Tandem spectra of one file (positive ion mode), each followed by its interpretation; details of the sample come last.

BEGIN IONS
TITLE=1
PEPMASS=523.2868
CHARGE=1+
84.081 100 C5H10N+
523.288 43 C24H39N6O7+ precursor
129.102 29 C6H13N2O+
120.081 26 C8H10N+
221.128 14 C12H17N2O2+
70.066 13 C4H8N+
186.124 10 C8H16N3O2+
101.107 10 C5H13N2+
86.097 8 C5H12N+
84.045 7 C4H6NO+
END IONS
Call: Tentative composition C24H39N6O7+. Eluted at 0.5 min.

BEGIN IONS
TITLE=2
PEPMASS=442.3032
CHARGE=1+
70.066 100 C4H8N+
84.081 80 C5H10N+
169.097 39 C8H13N2O2+
129.102 32 C6H13N2O+
116.071 26 C5H10NO2+
185.129 26 C9H17N2O2+
86.097 24 C5H12N+
141.102 20 C7H13N2O+
72.081 18 C4H10N+
255.145 18 C11H19N4O3+
END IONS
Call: Tentative composition C21H40N5O5+. Another ion of the same compound would help confirm this. Eluted at 0.6 min.

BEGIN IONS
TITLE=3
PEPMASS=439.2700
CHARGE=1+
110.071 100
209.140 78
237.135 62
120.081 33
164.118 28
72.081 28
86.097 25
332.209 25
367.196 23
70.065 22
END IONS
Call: Low-mass fragments fit 164.118 C9H14N3+, 120.081 C8H10N+, 110.071 C5H8N3+, 86.097 C5H12N+, 72.081 C4H10N+, 70.065 C4H8N+. Formula candidates: C25H35N4O3+, score 0.39. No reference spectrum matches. Eluted at 0.7 min.

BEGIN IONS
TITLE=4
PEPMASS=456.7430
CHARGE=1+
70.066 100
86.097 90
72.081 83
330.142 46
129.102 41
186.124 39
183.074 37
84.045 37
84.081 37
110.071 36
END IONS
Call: Low-mass fragments fit 129.102 C6H13N2O+, 110.071 C5H8N3+, 86.097 C5H12N+, 84.081 C5H10N+, 84.045 C4H6NO+, 72.081 C4H10N+, 70.066 C4H8N+. No confident formula. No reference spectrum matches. Eluted at 0.7 min.

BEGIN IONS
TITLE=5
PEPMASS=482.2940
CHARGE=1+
482.297 100 C21H41N5NaO6+ precursor
120.081 52 C8H10N+
110.072 32 C5H8N3+
349.260 30
395.265 23 C20H35N4O4+
70.066 21 C4H8N+
72.081 17 C4H10N+
86.097 11 C5H12N+
129.103 9 C6H13N2O+
377.252 8 C18H34N4NaO3+
END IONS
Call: Likely formula C21H41N5O6 ([M+Na]+, ion C21H41N5NaO6+). Class: Polypeptides. Another ion of the same compound would help confirm this. Eluted at 0.9 min.

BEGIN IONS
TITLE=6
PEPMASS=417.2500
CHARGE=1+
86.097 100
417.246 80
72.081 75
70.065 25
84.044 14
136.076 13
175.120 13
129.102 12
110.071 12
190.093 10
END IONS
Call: Low-mass fragments fit 136.076 C8H10NO+, 129.102 C6H13N2O+, 110.071 C5H8N3+, 86.097 C5H12N+, 84.044 C4H6NO+, 72.081 C4H10N+, 70.065 C4H8N+. Formula candidates: C22H33N4O4+, score 0.23. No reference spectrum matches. Eluted at 1.8 min.

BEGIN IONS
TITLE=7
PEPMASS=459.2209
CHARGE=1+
86.097 100 C5H12N+
459.221 69 C21H32N4NaO6+ precursor
70.065 65 C4H8N+
72.081 55 C4H10N+
129.102 34 C6H13N2O+
84.081 26 C5H10N+
110.072 26 C5H8N3+
372.191 25
84.045 19 C4H6NO+
326.185 17 C17H25N3NaO2+
END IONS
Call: Likely formula C21H32N4O6 ([M+Na]+, ion C21H32N4NaO6+). Class: Polypeptides. Another ion of the same compound would help confirm this. Eluted at 2.1 min.

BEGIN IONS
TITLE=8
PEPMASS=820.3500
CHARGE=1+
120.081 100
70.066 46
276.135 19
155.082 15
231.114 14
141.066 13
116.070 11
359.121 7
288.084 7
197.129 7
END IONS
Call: Low-mass fragments fit 155.082 C7H11N2O2+, 141.066 C6H9N2O2+, 120.081 C8H10N+, 116.070 C5H10NO2+, 70.066 C4H8N+. No confident formula. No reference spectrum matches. Eluted at 2.5 min.

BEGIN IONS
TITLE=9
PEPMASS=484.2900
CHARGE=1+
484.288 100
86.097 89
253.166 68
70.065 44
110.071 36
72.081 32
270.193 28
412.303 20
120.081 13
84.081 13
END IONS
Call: Low-mass fragments fit 120.081 C8H10N+, 110.071 C5H8N3+, 86.097 C5H12N+, 84.081 C5H10N+, 72.081 C4H10N+, 70.065 C4H8N+. No confident formula. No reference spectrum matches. Eluted at 2.5 min.

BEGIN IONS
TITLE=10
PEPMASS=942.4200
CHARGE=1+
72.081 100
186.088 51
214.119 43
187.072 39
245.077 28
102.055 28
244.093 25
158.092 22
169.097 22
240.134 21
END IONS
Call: Low-mass fragments fit 169.097 C8H13N2O2+, 158.092 C6H12N3O2+, 102.055 C4H8NO2+, 72.081 C4H10N+. No confident formula. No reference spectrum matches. Eluted at 2.6 min.

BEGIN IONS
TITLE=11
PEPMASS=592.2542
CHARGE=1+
86.097 100 C5H12N+
72.081 92 C4H10N+
70.065 80 C4H8N+
104.053 58 C4H10NS+
84.045 45 C4H6NO+
188.071 39
240.098 38 C10H14N3O4+
239.114 34 C10H15N4O3+
128.082 34 C5H10N3O+
101.071 33 C4H9N2O+
END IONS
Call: Tentative composition C26H38N7O7S+. Another ion of the same compound would help confirm this. Eluted at 2.7 min.

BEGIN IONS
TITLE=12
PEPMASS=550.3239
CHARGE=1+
86.097 100 C5H12N+
72.081 59 C4H10N+
173.092 57 C7H13N2O3+
185.165 57 C10H21N2O+
145.097 53 C6H13N2O2+
120.081 40 C8H10N+
235.119 37 C11H15N4O2+
110.071 33 C5H8N3+
213.160 33 C11H21N2O2+
166.086 29 C9H12NO2+
END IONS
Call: Likely formula C27H43N5O7 ([M+H]+, ion C27H44N5O7+). Class: Carboxylic acids and derivatives. Eluted at 3.0 min.

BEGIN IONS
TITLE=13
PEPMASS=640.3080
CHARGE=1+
640.308 100 C29H43N7NaO8+ precursor
86.097 97 C5H12N+
70.066 88 C4H8N+
72.081 55 C4H10N+
120.081 40 C8H10N+
110.072 32 C5H8N3+
116.071 25 C5H10NO2+
215.140 23 C10H19N2O3+
129.102 22 C6H13N2O+
84.044 20 C4H6NO+
END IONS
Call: Likely formula C29H43N7O8 ([M+Na]+, ion C29H43N7NaO8+). Class: Polypeptides. Another ion of the same compound would help confirm this. Eluted at 3.1 min.

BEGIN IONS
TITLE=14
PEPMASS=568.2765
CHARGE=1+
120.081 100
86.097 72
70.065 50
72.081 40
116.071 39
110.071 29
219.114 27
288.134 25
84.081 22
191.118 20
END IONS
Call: Low-mass fragments fit 120.081 C8H10N+, 116.071 C5H10NO2+, 110.071 C5H8N3+, 86.097 C5H12N+, 84.081 C5H10N+, 72.081 C4H10N+, 70.065 C4H8N+. Formula candidates: C29H38N5O7+, score 0.09. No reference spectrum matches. Eluted at 3.1 min.

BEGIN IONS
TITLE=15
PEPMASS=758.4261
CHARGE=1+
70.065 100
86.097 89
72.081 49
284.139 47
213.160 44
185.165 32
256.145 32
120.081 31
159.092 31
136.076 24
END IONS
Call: Low-mass fragments fit 159.092 C10H11N2+, 136.076 C8H10NO+, 120.081 C8H10N+, 86.097 C5H12N+, 72.081 C4H10N+, 70.065 C4H8N+. No confident formula. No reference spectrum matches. Eluted at 3.6 min.

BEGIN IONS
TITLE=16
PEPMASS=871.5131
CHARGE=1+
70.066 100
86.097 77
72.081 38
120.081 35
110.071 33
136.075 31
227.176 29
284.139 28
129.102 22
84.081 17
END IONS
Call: Low-mass fragments fit 129.102 C6H13N2O+, 120.081 C8H10N+, 110.071 C5H8N3+, 86.097 C5H12N+, 84.081 C5H10N+, 72.081 C4H10N+, 70.066 C4H8N+. No confident formula. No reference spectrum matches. Eluted at 3.9 min.

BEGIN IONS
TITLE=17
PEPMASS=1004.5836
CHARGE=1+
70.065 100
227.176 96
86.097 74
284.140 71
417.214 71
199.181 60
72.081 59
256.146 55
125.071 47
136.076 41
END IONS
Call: Low-mass fragments fit 136.076 C8H10NO+, 125.071 C6H9N2O+, 86.097 C5H12N+, 72.081 C4H10N+, 70.065 C4H8N+. No confident formula. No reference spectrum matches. Eluted at 4.1 min.

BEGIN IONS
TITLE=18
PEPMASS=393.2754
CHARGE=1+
70.065 100 C4H8N+
87.092 36 C4H11N2+
375.265 32 C22H35N2O3+
357.252 27
393.275 19 C22H37N2O4+ precursor
375.216 16
86.097 15 C5H12N+
328.226 13 C21H30NO2+
88.076 12 C4H10NO+
121.101 7 C9H13+
END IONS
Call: Likely formula C22H36N2O4 ([M+H]+, ion C22H37N2O4+). Eluted at 4.1 min.

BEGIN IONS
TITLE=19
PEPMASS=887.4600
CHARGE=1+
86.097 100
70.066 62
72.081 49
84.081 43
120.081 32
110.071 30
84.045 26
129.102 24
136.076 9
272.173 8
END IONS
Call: Low-mass fragments fit 136.076 C8H10NO+, 129.102 C6H13N2O+, 120.081 C8H10N+, 110.071 C5H8N3+, 86.097 C5H12N+, 84.081 C5H10N+, 84.045 C4H6NO+, 72.081 C4H10N+, 70.066 C4H8N+. No confident formula. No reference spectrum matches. Eluted at 4.3 min.

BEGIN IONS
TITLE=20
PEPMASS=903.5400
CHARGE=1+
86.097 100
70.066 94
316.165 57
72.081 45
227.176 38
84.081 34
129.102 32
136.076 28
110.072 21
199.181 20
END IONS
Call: Low-mass fragments fit 136.076 C8H10NO+, 129.102 C6H13N2O+, 110.072 C5H8N3+, 86.097 C5H12N+, 84.081 C5H10N+, 72.081 C4H10N+, 70.066 C4H8N+. No confident formula. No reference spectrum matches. Eluted at 4.4 min.

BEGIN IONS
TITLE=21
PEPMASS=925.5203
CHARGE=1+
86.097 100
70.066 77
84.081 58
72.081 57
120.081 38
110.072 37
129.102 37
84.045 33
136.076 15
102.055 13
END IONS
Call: Low-mass fragments fit 136.076 C8H10NO+, 129.102 C6H13N2O+, 120.081 C8H10N+, 110.072 C5H8N3+, 102.055 C4H8NO2+, 86.097 C5H12N+, 84.081 C5H10N+, 84.045 C4H6NO+, 72.081 C4H10N+, 70.066 C4H8N+. No confident formula. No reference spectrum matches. Eluted at 4.4 min.

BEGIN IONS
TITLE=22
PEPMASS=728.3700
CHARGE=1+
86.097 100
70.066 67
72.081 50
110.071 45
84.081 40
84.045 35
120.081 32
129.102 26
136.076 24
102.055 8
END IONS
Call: Low-mass fragments fit 136.076 C8H10NO+, 129.102 C6H13N2O+, 120.081 C8H10N+, 110.071 C5H8N3+, 102.055 C4H8NO2+, 86.097 C5H12N+, 84.081 C5H10N+, 84.045 C4H6NO+, 72.081 C4H10N+, 70.066 C4H8N+. Formula candidates: C45H50N3O6+, score 0.11. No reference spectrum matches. Eluted at 4.4 min.

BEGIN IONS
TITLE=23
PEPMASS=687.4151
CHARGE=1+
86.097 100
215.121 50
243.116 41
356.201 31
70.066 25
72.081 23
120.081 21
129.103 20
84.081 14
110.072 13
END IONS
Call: Low-mass fragments fit 129.103 C6H13N2O+, 120.081 C8H10N+, 110.072 C5H8N3+, 86.097 C5H12N+, 84.081 C5H10N+, 72.081 C4H10N+, 70.066 C4H8N+. No confident formula. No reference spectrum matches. Eluted at 4.4 min.

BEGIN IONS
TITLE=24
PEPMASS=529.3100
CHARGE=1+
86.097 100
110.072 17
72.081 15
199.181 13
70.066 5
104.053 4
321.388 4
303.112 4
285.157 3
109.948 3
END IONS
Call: Low-mass fragments fit 110.072 C5H8N3+, 86.097 C5H12N+, 72.081 C4H10N+. No confident formula. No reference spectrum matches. Eluted at 4.4 min.

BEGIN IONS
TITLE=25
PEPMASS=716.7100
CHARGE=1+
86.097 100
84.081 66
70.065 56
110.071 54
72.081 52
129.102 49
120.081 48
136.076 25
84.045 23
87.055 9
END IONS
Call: Low-mass fragments fit 136.076 C8H10NO+, 129.102 C6H13N2O+, 120.081 C8H10N+, 110.071 C5H8N3+, 87.055 C3H7N2O+, 86.097 C5H12N+, 84.081 C5H10N+, 84.045 C4H6NO+, 72.081 C4H10N+, 70.065 C4H8N+. No confident formula. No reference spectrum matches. Eluted at 4.9 min.

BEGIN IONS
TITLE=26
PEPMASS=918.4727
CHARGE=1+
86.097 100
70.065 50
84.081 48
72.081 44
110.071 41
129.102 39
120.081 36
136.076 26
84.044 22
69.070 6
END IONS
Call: Low-mass fragments fit 136.076 C8H10NO+, 129.102 C6H13N2O+, 120.081 C8H10N+, 110.071 C5H8N3+, 86.097 C5H12N+, 84.081 C5H10N+, 84.044 C4H6NO+, 72.081 C4H10N+, 70.065 C4H8N+, 69.070 C5H9+. No confident formula. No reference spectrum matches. Eluted at 4.9 min.

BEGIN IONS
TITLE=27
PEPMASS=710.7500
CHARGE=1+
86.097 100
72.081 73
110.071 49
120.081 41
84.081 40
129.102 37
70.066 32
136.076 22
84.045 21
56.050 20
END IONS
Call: Low-mass fragments fit 136.076 C8H10NO+, 129.102 C6H13N2O+, 120.081 C8H10N+, 110.071 C5H8N3+, 86.097 C5H12N+, 84.081 C5H10N+, 84.045 C4H6NO+, 72.081 C4H10N+, 70.066 C4H8N+, 56.050 C3H6N+. Formula candidates: C45H96N3O2+, score 0.11. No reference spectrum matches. Eluted at 5.0 min.

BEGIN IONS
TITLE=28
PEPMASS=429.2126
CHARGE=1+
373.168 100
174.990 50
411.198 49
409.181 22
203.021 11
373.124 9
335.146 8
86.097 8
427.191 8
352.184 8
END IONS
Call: Low-mass fragments fit 86.097 C5H12N+. No confident formula. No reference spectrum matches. Eluted at 5.7 min.

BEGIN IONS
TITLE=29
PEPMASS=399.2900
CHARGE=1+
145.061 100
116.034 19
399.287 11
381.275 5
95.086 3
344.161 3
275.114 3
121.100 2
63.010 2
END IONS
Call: Low-mass fragments fit 145.061 C5H9N2O3+, 116.034 C4H6NO3+. No confident formula. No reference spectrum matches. Eluted at 6.0 min.

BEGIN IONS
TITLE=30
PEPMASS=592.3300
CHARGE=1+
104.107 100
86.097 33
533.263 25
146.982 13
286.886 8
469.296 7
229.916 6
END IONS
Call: Low-mass fragments fit 104.107 C5H14NO+, 86.097 C5H12N+. No confident formula. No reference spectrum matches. Eluted at 6.1 min.

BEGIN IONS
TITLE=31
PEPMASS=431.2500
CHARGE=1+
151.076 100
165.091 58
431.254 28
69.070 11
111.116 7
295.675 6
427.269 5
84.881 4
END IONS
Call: Low-mass fragments fit 111.116 C8H15+, 69.070 C5H9+. Formula candidates: C19H35N4O7+, score 0.21. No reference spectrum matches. Eluted at 7.4 min.

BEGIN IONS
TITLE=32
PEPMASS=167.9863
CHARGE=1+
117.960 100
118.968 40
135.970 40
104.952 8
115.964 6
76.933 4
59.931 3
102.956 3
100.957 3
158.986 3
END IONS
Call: Reads as inorganic or metal-containing ion. Eluted at 9.0 min.

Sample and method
Sample origin: Mus musculus
Instrument: Q Exactive
Study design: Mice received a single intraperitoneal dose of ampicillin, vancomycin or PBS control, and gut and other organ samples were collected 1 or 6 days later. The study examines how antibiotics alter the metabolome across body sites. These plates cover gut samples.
Material: colon
Extract: methanol-water (1:1)
Method: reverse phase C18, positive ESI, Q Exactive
Project: ABX 3D Mouse Plates 1-16
Accession: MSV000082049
